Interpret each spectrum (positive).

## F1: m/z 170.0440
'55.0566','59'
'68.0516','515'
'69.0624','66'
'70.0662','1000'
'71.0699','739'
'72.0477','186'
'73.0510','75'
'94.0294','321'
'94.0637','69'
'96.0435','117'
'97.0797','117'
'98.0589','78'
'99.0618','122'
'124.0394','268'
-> Precursor loses CH2O2 to 124.0394, C2H2O3 to 96.0435. By mass alone: 94.0294 C5H4NO+, 70.0662 C4H8N+. RT 111 s.

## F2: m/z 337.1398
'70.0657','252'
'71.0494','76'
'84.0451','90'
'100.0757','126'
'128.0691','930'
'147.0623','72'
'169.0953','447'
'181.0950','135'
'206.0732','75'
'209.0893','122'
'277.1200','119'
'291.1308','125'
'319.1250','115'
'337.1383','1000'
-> Ion formula probably C16H21N2O6+. The call may need more than this one scan. RT 112 s.

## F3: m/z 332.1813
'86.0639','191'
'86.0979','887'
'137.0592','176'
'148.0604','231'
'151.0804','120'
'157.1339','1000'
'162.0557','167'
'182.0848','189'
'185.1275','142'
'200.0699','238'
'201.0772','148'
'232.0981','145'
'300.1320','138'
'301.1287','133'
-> Ion formula probably C14H26N3O6+. RT 109 s.
Ranked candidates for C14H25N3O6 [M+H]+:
Ile-Ala-Glu, CCC(C)C(N)C(=O)NC(C)C(=O)NC(CCC(=O)O)C(=O)O (0.09)
Ala-Ile-Glu, CCC(C)C(NC(=O)C(C)N)C(=O)NC(CCC(=O)O)C(=O)O (0.07)
other (0.84)
Peak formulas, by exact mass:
m/z 300.1320 C13H20N2O6+•
m/z 232.0981 C13H14NO3+
m/z 201.0772 C9H13O5+
m/z 200.0699 C12H10NO2+
m/z 182.0848 C12H10N2+•
m/z 162.0557 C9H8NO2+
m/z 157.1339 C8H17N2O+
m/z 148.0604 C5H10NO4+
m/z 137.0592 C8H9O2+

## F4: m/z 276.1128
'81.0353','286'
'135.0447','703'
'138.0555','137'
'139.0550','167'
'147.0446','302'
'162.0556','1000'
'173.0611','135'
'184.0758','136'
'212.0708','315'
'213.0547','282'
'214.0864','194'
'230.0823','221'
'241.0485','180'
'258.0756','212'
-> Ranked ion formulas (unconfirmed): C14H15FN3O2+ (79% of fragment height). RT 113 s.

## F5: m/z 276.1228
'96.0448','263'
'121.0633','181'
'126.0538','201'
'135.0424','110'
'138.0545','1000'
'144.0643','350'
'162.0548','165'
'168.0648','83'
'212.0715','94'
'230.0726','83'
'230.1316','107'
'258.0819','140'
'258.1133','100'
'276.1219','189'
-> Ion formula probably C15H18NO4+. RT 111 s.
Peak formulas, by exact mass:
m/z 276.1219 precursor
m/z 258.1133 C15H16NO3+
m/z 212.0715 C13H10NO2+
m/z 168.0648 C8H10NO3+
m/z 162.0548 C9H8NO2+
m/z 138.0545 C7H8NO2+
m/z 96.0448 C5H6NO+

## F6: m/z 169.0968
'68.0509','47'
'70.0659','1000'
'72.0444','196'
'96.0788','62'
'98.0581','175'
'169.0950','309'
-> Ion formula probably C8H13N2O2+. The call may need more than this one scan. RT 113 s.
Ranked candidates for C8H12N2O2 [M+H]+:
Cyclo(-Ala-Pro), CC1N=C(O)C2CCCN2C1=O (0.19)
CN1CC(=O)N2CCCC2C1=O (0.03)
other (0.78)
Peak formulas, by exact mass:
m/z 72.0444 C3H6NO+
m/z 70.0659 C4H8N+

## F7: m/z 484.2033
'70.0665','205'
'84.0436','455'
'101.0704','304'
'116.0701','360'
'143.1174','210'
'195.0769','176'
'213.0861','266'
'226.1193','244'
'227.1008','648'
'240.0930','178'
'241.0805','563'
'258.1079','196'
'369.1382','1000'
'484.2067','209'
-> C20H30N5O9+; most likely C20H29N5O9 as [M+H]+. No structure assigned. RT 111 s.
Peak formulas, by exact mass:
m/z 484.2067 precursor
m/z 258.1079 C10H16N3O5+
m/z 240.0930 C5H14N5O6+
m/z 226.1193 C10H16N3O3+
m/z 195.0769 C9H11N2O3+
m/z 143.1174 C7H15N2O+
m/z 116.0701 C5H10NO2+
m/z 101.0704 C4H9N2O+

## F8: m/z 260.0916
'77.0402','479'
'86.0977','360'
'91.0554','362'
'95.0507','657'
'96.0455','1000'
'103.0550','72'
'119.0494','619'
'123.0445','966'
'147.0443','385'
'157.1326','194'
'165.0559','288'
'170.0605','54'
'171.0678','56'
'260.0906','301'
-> C14H14NO4+; most likely C14H14NO4 as [M]+. No structure assigned. RT 112 s.
Ranked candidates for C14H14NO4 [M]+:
O=C(O)C(Cc1ccc(O)cc1)[n+]1cccc(O)c1 (in silico) (0.22)
other (0.78)
Peak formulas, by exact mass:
m/z 260.0906 precursor
m/z 170.0605 C11H8NO+
m/z 165.0559 C9H9O3+
m/z 147.0443 C9H7O2+
m/z 123.0445 C7H7O2+
m/z 119.0494 C8H7O+
m/z 103.0550 C8H7+
m/z 96.0455 C5H6NO+
m/z 91.0554 C7H7+

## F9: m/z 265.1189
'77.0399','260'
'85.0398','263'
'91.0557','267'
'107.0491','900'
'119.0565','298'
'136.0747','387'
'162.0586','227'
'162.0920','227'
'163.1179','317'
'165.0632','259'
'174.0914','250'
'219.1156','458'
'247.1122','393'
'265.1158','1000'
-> Precursor loses CH2O2 to 219.1156. By mass alone: 85.0398 C3H5N2O+, 77.0399 C6H5+. RT 111 s.

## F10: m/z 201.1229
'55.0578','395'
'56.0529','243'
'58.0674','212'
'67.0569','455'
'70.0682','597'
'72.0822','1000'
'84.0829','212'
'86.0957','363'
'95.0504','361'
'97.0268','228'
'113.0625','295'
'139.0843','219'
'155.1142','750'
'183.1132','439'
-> C9H17N2O3+; most likely C9H16N2O3 as [M+H]+. No structure assigned. RT 108 s.

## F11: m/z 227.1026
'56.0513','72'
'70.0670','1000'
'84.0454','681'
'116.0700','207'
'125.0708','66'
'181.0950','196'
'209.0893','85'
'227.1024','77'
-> Ion formula C10H15N2O4+; adduct and structure open. This ion alone may not settle the call. RT 110 s.

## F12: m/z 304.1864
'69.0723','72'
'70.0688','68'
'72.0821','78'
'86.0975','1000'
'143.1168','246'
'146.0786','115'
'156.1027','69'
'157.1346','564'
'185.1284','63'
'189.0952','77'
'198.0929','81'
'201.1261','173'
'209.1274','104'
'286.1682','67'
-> C13H26N3O5+; most likely C13H25N3O5 as [M+H]+. No structure assigned. Likely class: Polypeptides. This scan alone may not settle the call. RT 112 s.
Ranked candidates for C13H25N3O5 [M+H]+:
Thr-Leu-Ala, CC(C)CC(NC(=O)C(N)C(C)O)C(=O)NC(C)C(=O)O (0.23)
Thr-Ile-Ala, CCC(C)C(NC(=O)C(N)C(C)O)C(=O)NC(C)C(=O)O (0.10)
other (0.67)
Peak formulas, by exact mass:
m/z 201.1261 C12H15N3+•
m/z 185.1284 C9H17N2O2+
m/z 157.1346 C8H17N2O+
m/z 156.1027 C8H14NO2+
m/z 86.0975 C5H12N+
m/z 72.0821 C4H10N+

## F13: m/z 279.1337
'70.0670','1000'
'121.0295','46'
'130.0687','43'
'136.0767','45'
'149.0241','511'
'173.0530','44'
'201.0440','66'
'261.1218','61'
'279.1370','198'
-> Ion formula C14H19N2O4+; adduct and structure open. This scan alone may not settle the call. Much of the strong signal is not assigned to this ion. RT 108 s.

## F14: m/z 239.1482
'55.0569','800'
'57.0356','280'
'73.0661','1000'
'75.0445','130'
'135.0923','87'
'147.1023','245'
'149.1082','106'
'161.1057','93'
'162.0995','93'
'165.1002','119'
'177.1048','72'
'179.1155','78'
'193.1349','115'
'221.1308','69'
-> By mass alone: 75.0445 C3H7O2+, 73.0661 C4H9O+. RT 112 s.

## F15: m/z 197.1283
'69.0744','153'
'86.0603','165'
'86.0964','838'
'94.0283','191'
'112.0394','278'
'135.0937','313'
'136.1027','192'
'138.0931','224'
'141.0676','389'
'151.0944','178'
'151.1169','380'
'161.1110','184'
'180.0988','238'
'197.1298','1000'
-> Ion formula C10H17N2O2+; adduct and structure open. This scan alone may not settle the call. RT 111 s.

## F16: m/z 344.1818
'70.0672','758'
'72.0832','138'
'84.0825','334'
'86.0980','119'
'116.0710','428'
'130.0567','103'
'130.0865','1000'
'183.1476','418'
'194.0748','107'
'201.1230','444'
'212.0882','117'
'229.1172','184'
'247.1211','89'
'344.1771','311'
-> Ion formula probably C15H26N3O6+. RT 112 s.
Peak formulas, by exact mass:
m/z 229.1172 C10H17N2O4+
m/z 212.0882 C5H14N3O6+
m/z 201.1230 C9H17N2O3+
m/z 130.0865 C6H12NO2+
m/z 116.0710 C5H10NO2+

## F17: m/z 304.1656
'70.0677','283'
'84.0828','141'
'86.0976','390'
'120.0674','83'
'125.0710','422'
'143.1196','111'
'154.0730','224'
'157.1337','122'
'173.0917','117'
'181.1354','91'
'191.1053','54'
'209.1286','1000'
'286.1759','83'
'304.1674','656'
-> Ion formula probably C16H22N3O3+. RT 109 s.
Peak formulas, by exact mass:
m/z 304.1674 precursor
m/z 209.1286 C11H17N2O2+
m/z 173.0917 C7H13N2O3+
m/z 157.1337 C8H17N2O+
m/z 154.0730 C7H10N2O2+•
m/z 125.0710 C6H9N2O+
m/z 86.0976 C5H12N+

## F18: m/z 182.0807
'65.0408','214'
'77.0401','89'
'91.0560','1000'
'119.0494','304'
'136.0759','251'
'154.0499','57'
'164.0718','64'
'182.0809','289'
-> Ion formula C9H12NO3+; adduct and structure open. This scan alone may not settle the call. Much of the strong signal is not assigned to this ion. RT 109 s.

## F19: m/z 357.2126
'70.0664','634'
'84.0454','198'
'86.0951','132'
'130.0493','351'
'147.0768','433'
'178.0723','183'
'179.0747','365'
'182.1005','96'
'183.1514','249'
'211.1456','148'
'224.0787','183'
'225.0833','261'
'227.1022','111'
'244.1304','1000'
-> C16H29N4O5+; most likely C16H28N4O5 as [M+H]+. No structure assigned. RT 108 s.
Ranked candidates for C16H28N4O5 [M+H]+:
Ile-Pro-Gln, CCC(C)C(N)C(=O)N1CCCC1C(=O)NC(CCC(N)=O)C(=O)O (0.19)
Leu-Pro-Gln, CC(C)CC(N)C(=O)N1CCCC1C(=O)NC(CCC(N)=O)C(=O)O (0.10)
Pro-Ile-Gln, CCC(C)C(NC(=O)C1CCCN1)C(=O)NC(CCC(N)=O)C(=O)O (0.04)
other (0.67)
Peak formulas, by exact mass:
m/z 244.1304 C10H18N3O4+
m/z 227.1022 C10H15N2O4+
m/z 224.0787 C10H12N2O4+•
m/z 211.1456 C11H19N2O2+
m/z 179.0747 C13H9N+•
m/z 178.0723 C6H12NO5+
m/z 147.0768 C5H11N2O3+
m/z 130.0493 C5H8NO3+
m/z 84.0454 C4H6NO+
m/z 70.0664 C4H8N+

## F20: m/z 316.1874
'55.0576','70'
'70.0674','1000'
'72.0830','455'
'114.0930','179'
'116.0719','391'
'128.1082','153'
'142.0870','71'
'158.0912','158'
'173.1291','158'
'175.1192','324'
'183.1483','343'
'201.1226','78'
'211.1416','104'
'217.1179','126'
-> By mass alone: 128.1082 C7H14NO+, 116.0719 C5H10NO2+. RT 108 s.

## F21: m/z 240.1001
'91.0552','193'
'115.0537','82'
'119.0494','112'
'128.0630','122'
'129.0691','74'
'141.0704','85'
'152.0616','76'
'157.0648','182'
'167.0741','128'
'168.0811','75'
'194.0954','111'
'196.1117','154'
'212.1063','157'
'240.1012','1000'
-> Ion formula probably C15H14NO2+. The call may need more than this one scan. RT 113 s.
Peak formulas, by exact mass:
m/z 240.1012 precursor
m/z 212.1063 C14H14NO+
m/z 196.1117 C14H14N+
m/z 168.0811 C12H10N+
m/z 167.0741 C12H9N+•
m/z 157.0648 C11H9O+
m/z 152.0616 C12H8+•
m/z 141.0704 C11H9+
m/z 129.0691 C10H9+
m/z 128.0630 C10H8+•
m/z 119.0494 C8H7O+
m/z 115.0537 C9H7+
m/z 91.0552 C7H7+

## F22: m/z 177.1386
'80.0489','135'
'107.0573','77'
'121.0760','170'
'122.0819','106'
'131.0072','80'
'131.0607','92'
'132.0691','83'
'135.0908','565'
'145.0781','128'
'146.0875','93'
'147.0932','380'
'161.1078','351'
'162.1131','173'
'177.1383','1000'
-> Ion formula probably C11H17N2+. The call may need more than this one scan. RT 111 s.

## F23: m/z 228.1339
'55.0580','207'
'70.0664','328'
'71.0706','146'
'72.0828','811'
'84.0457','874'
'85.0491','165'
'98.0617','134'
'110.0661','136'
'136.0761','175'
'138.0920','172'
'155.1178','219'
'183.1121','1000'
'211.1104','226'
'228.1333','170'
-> C10H18N3O3+; most likely C10H17N3O3 as [M+H]+. No structure assigned. Likely class: Carboxylic acids and derivatives. This scan alone may not settle the call. RT 111 s.
Ranked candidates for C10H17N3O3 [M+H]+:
CC(C)C1NC(=O)C(CCC(N)=O)NC1=O (in silico) (0.17)
other (0.83)
Peak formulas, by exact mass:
m/z 228.1333 precursor
m/z 183.1121 C9H15N2O2+
m/z 155.1178 C8H15N2O+
m/z 138.0920 C8H12NO+
m/z 136.0761 C8H10NO+
m/z 84.0457 C4H6NO+
m/z 70.0664 C4H8N+

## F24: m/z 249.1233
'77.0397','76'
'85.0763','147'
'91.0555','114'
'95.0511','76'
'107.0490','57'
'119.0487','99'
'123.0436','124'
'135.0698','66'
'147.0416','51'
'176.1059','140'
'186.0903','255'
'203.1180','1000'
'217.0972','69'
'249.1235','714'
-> C13H17N2O3+; most likely C13H16N2O3 as [M+H]+. No structure assigned. Likely class: Carboxylic acids and derivatives. RT 110 s.
Ranked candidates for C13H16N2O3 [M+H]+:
O=C(O)C(Cc1ccc(O)cc1)NC1=NCCC1 (in silico) (0.09)
N#CCCCNC(Cc1ccc(O)cc1)C(=O)O (in silico) (0.08)
other (0.83)
Peak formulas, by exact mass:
m/z 249.1235 precursor
m/z 217.0972 C12H13N2O2+
m/z 203.1180 C12H15N2O+
m/z 123.0436 C7H7O2+
m/z 119.0487 C8H7O+
m/z 107.0490 C7H7O+
m/z 91.0555 C7H7+
m/z 85.0763 C4H9N2+
m/z 77.0397 C6H5+

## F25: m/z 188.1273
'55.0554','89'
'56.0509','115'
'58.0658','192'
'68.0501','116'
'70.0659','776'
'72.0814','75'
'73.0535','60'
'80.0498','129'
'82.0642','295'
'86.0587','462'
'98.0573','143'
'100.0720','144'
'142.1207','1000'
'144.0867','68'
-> C9H18NO3+; most likely C9H17NO3 as [M+H]+. No structure assigned. RT 112 s.

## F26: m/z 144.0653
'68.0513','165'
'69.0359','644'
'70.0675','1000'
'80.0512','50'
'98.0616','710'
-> Ion formula probably C6H10NO3+. This ion alone may not settle the call. Much of the strong signal is not assigned to this ion. RT 109 s.

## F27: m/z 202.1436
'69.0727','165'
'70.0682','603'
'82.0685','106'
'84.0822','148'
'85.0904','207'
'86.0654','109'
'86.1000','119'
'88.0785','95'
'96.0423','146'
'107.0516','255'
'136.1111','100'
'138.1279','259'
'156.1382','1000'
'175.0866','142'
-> C10H20NO3+; most likely C10H19NO3 as [M+H]+. No structure assigned. Much of the strong signal is not assigned to this ion. RT 111 s.

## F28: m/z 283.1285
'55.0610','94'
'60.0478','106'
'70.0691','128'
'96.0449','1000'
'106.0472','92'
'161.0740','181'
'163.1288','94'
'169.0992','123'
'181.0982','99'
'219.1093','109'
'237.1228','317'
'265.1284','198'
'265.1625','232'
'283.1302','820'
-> Ion formula probably C13H19N2O5+. RT 113 s.
Peak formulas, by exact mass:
m/z 283.1302 precursor
m/z 237.1228 C12H17N2O3+
m/z 181.0982 C9H13N2O2+
m/z 96.0449 C5H6NO+

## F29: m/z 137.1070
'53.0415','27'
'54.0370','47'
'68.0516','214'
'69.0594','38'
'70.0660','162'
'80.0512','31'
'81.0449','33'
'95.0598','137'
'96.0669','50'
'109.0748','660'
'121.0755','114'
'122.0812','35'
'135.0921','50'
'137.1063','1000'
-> C8H13N2+; most likely C8H12N2 as [M+H]+. No structure assigned. RT 109 s.

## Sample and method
Source given for the study: vinegar
Acquired on: Agilent 5977B,  TripleTOF5600
Material: commercial vinegar
Title: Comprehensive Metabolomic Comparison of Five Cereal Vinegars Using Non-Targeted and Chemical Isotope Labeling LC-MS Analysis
